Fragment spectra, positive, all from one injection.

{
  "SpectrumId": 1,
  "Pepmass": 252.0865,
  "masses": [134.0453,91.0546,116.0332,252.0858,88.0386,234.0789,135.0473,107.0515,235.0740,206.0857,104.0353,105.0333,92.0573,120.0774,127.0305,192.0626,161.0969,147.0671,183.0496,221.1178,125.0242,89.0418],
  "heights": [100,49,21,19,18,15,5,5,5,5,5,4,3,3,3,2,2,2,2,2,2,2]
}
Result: C12H14NO5+; most likely C12H13NO5 as [M+H]+. No structure assigned. This scan alone may not settle the call. Estimated probability 0.93. Observed at 1.7 min.
Assigned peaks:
  252.0858 = precursor
  134.0453 = C4H8NO4+
  116.0332 = C4H6NO3+
  105.0333 = C7H5O+
  91.0546 = C7H7+
  88.0386 = C3H6NO2+
Ranked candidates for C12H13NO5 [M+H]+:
  n-carboxyacetyl-d-phenylalanine, O=C(O)CC(=O)NC(Cc1ccccc1)C(=O)O: 0.31
  not listed: 0.69

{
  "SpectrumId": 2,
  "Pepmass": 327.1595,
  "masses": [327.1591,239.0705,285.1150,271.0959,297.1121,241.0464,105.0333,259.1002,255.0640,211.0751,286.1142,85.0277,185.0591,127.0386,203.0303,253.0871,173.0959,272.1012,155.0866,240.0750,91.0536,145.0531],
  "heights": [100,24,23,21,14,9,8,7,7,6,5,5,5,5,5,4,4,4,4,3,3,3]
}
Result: Precursor loses C4H8 to 271.0959. Fragments with one fitting formula: 91.0536 C7H7+, 85.0277 C4H5O2+. No confident formula. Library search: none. Observed at 1.7 min.

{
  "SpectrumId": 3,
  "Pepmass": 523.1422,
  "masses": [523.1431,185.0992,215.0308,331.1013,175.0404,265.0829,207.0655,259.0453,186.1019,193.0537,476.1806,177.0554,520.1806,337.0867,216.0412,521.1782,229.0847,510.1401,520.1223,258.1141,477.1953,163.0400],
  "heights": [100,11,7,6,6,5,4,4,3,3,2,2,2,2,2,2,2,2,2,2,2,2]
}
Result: No confident formula. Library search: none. Observed at 1.6 min.

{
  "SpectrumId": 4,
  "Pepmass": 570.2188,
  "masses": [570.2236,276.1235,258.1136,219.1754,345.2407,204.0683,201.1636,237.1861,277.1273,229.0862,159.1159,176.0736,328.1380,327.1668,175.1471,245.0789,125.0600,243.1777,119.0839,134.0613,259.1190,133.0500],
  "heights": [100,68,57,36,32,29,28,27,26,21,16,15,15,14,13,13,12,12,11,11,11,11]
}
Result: Fragments with one fitting formula: 125.0600 C7H9O2+. No confident formula. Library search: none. Observed at 1.8 min.

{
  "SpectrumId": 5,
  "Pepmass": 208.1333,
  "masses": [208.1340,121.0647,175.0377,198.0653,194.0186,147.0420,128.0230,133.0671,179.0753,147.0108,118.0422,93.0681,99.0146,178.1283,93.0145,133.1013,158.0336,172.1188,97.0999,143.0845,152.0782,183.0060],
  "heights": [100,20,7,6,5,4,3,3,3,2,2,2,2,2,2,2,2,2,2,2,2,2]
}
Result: The ion is C12H18NO2+. Observed at 1.7 min.

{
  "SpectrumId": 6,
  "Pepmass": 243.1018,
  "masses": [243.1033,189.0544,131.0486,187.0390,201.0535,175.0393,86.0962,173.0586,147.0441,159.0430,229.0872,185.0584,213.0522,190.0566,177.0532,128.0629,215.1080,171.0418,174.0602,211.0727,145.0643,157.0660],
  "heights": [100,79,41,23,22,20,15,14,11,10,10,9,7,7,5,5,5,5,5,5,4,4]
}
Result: Precursor loses C4H8 to 187.0390, C5H8 to 175.0393. Fragments with one fitting formula: 86.0962 C5H12N+. Often a marker: 86.0962 (leucine or isoleucine immonium); isomers are possible. No confident formula. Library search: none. Observed at 1.7 min.

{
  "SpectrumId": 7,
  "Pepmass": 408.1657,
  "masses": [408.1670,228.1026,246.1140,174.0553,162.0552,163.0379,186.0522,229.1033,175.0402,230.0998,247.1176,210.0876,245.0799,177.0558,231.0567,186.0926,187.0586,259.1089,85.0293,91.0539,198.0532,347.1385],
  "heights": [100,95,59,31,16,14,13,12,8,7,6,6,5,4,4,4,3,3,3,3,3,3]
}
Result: C20H26NO8+; most likely C20H25NO8 as [M+H]+. No structure assigned. This scan alone may not settle the call. Estimated probability 0.80. Observed at 1.7 min.
Assigned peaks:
  408.1670 = precursor
  245.0799 = C14H13O4+
  228.1026 = C14H14NO2+
  186.0522 = C8H10O5+•
  174.0553 = C10H8NO2+
  163.0379 = C9H7O3+
  162.0552 = C9H8NO2+

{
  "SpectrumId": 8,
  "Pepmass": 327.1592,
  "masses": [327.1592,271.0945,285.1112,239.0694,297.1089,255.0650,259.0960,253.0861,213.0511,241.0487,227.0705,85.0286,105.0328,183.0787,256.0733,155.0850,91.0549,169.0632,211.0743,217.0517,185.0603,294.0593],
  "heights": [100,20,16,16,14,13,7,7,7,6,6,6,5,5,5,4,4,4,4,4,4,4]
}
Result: C20H23O4+; most likely C20H22O4 as [M+H]+. No structure assigned. Estimated probability 0.93. Observed at 1.7 min.
Assigned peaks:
  327.1592 = precursor
  285.1112 = C17H17O4+ (loss of C3H6)
  259.0960 = C15H15O4+ (loss of C5H8)
  256.0733 = C15H12O4+•
  255.0650 = C15H11O4+ (loss of C5H12)
  253.0861 = C16H13O3+ (loss of C4H10O)
  241.0487 = C14H9O4+ (loss of C6H14)
  239.0694 = C15H11O3+ (loss of C5H12O)
  227.0705 = C14H11O3+
  211.0743 = C14H11O2+
  185.0603 = C12H9O2+
  155.0850 = C12H11+
  105.0328 = C7H5O+
  91.0549 = C7H7+
  85.0286 = C4H5O2+
Ranked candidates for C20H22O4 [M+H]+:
  C=CC(C)(C)c1c(OC)c2c(c3ccc(=O)oc13)OC(C)(C)C=C2: 0.09
  Dentatin, C=CC(C)(C)c1c2c(c(OC)c3ccc(=O)oc13)C=CC(C)(C)O2: 0.08
  not listed: 0.83

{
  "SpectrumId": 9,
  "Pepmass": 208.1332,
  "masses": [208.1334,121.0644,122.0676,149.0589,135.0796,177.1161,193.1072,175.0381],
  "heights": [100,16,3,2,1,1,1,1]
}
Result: C12H18NO2+; most likely C12H18NO2 as [M]+. No structure assigned. Estimated probability 0.84. Observed at 1.6 min.
Assigned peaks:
  208.1334 = precursor
  149.0589 = C9H9O2+ (loss of C3H9N)
  135.0796 = C9H11O+ (loss of C3H7NO)
  121.0644 = C8H9O+ (loss of C4H9NO)
Ranked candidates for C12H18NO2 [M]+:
  COc1ccc(C(=O)C[N+](C)(C)C)cc1 (in silico): 0.16
  [2-(3-methoxyphenyl)-2-oxoethyl]-trimethylazanium, COc1cccc(C(=O)C[N+](C)(C)C)c1: 0.08
  not listed: 0.76

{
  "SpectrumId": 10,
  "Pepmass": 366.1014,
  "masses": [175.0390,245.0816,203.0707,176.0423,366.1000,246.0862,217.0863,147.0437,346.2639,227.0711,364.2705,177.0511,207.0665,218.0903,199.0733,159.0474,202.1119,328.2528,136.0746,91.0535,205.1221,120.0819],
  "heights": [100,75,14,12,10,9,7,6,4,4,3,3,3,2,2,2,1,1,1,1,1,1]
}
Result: Ion formula probably C17H20NO6S+. Estimated probability 0.83. Observed at 1.8 min.
Assigned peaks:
  366.1000 = precursor
  245.0816 = C14H13O4+
  217.0863 = C13H13O3+
  203.0707 = C12H11O3+
  175.0390 = C10H7O3+
  147.0437 = C9H7O2+

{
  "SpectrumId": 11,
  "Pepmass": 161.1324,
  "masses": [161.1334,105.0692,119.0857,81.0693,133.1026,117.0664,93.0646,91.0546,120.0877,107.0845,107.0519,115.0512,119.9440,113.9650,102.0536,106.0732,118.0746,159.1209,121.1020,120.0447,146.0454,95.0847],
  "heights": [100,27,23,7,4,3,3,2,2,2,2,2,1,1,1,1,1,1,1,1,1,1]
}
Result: The ion is C12H17+. This scan alone may not settle the call. Estimated probability 0.97. Observed at 1.7 min.
Assigned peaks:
  161.1334 = precursor
  119.0857 = C9H11+ (loss of C3H6)
  105.0692 = C8H9+ (loss of C4H8)
  91.0546 = C7H7+ (loss of C5H10)
  81.0693 = C6H9+ (loss of C6H8)

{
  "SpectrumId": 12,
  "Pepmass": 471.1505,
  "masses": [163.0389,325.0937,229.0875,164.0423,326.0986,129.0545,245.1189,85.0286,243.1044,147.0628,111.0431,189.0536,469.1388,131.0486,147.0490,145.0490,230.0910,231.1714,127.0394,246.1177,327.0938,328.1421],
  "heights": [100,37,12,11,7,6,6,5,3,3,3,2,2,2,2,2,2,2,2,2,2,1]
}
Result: C21H27O12+; most likely C21H26O12 as [M+H]+. No structure assigned. This scan alone may not settle the call. Estimated probability 0.76. Observed at 1.4 min.
Assigned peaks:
  163.0389 = C9H7O3+
  129.0545 = C6H9O3+
  85.0286 = C4H5O2+
Ranked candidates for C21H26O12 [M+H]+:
  CC1OC(OCC2OC(Oc3ccc4ccc(=O)oc4c3)C(O)C(O)C2O)C(O)C(O)C1O: 0.42
  CC1OC(OC2C(Oc3ccc4ccc(=O)oc4c3)OC(CO)C(O)C2O)C(O)C(O)C1O: 0.07
  not listed: 0.51

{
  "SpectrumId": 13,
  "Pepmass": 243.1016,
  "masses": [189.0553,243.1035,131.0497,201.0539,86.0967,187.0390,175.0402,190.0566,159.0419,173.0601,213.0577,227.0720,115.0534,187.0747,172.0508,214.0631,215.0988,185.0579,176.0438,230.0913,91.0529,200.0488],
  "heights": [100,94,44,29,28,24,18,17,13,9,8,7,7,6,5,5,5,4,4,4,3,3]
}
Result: Precursor loses C3H6 to 201.0539, C4H8 to 187.0390. Fragments with one fitting formula: 86.0967 C5H12N+. Often a marker: 86.0967 (leucine or isoleucine immonium); isomers are possible. No confident formula. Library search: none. Observed at 1.6 min.

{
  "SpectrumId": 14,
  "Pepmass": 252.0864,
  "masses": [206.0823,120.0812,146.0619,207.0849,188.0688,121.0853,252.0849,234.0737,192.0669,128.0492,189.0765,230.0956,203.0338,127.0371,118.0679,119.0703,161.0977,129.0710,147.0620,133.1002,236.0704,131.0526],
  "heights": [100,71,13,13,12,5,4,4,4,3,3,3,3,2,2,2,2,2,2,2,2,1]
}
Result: The ion is C12H14NO5+. This scan alone may not settle the call. Observed at 1.8 min.

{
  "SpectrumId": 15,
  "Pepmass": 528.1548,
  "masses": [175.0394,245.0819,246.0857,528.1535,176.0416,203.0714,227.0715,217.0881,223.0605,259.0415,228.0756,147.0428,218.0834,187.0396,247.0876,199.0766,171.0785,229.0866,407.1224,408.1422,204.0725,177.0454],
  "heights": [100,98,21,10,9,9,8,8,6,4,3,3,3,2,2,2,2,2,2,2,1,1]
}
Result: Candidate ion formulas, none certain: C27H25F3N3O3S+ (score 0.35, explains 100%). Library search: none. Observed at 1.5 min.

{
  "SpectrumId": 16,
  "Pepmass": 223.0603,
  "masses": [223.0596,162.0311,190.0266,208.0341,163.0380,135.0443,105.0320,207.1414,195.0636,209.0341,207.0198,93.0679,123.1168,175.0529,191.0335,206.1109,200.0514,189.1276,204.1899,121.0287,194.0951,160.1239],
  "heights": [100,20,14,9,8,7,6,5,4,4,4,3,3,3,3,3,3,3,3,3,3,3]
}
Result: [M+H]+ of C11H10O5; a weak lead is Isofraxidin, COc1cc2ccc(=O)oc2c(OC)c1O or something close to it. Observed at 1.7 min.

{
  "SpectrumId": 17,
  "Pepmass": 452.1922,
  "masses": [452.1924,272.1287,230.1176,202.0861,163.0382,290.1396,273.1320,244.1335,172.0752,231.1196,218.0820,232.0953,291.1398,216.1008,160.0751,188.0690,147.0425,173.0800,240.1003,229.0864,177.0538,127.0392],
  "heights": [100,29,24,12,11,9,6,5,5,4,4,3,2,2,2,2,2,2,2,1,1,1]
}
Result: C22H30NO9+; most likely C22H29NO9 as [M+H]+. No structure assigned. Estimated probability 0.83. Observed at 1.5 min.
Assigned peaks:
  452.1924 = precursor
  290.1396 = C16H20NO4+
  272.1287 = C16H18NO3+
  244.1335 = C15H18NO2+
  230.1176 = C14H16NO2+
  229.0864 = C14H13O3+
  218.0820 = C12H12NO3+
  216.1008 = C13H14NO2+
  202.0861 = C12H12NO2+
  177.0538 = C10H9O3+
  172.0752 = C11H10NO+
  163.0382 = C9H7O3+
  160.0751 = C10H10NO+
  127.0392 = C6H7O3+

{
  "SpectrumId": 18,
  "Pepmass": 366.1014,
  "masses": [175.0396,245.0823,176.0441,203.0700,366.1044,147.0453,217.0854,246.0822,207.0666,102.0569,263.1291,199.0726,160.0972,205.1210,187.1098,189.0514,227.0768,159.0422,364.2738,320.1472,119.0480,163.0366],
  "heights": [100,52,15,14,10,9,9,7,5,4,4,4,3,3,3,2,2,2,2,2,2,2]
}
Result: Ion formula probably C17H20NO6S+. This scan alone may not settle the call. Estimated probability 0.75. Observed at 1.8 min.
Assigned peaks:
  366.1044 = precursor
  217.0854 = C13H13O3+
  203.0700 = C12H11O3+
  175.0396 = C10H7O3+

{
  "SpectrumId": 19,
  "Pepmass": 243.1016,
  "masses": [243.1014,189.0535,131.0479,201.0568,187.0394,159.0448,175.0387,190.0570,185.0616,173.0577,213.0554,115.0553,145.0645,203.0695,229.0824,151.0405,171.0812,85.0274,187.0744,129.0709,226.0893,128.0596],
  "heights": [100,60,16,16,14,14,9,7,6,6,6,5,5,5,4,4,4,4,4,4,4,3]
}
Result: The ion is C15H15O3+. This scan alone may not settle the call. Observed at 1.5 min.

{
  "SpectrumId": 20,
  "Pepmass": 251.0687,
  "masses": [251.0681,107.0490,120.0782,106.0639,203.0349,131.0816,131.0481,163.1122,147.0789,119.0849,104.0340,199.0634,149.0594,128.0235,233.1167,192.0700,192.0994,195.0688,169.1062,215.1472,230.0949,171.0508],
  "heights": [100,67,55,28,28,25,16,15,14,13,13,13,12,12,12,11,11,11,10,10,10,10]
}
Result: Fragments with one fitting formula: 131.0816 C5H11N2O2+, 107.0490 C7H7O+, 104.0340 C3H6NO3+. No confident formula. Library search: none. Observed at 1.8 min.

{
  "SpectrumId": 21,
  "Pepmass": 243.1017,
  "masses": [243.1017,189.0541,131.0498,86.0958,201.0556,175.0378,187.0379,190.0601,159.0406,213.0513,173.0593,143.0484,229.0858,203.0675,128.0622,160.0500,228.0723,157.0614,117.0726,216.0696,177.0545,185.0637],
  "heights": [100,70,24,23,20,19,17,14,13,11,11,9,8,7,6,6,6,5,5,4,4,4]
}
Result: Precursor loses C3H6 to 201.0556, C4H8 to 187.0379, C5H8 to 175.0378. Fragments with one fitting formula: 86.0958 C5H12N+. Often a marker: 86.0958 (leucine or isoleucine immonium); isomers are possible. No confident formula. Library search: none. Observed at 1.7 min.

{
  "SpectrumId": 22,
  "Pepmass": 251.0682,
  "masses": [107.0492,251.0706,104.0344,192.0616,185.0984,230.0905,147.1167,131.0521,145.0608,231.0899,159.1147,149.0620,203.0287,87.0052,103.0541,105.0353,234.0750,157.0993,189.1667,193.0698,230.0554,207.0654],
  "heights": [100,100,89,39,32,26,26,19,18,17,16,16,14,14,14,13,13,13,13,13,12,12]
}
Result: Fragments with one fitting formula: 145.0608 C5H9N2O3+, 107.0492 C7H7O+, 104.0344 C3H6NO3+, 103.0541 C8H7+. No confident formula. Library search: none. Observed at 1.8 min.

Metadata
Species: Citrus sinensis
MS platform: maXis 4G
Preparation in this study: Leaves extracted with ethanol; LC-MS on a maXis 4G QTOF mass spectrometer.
Extract: ethanol
Material: leaf
Method: maXis 4G LC-MS
Study: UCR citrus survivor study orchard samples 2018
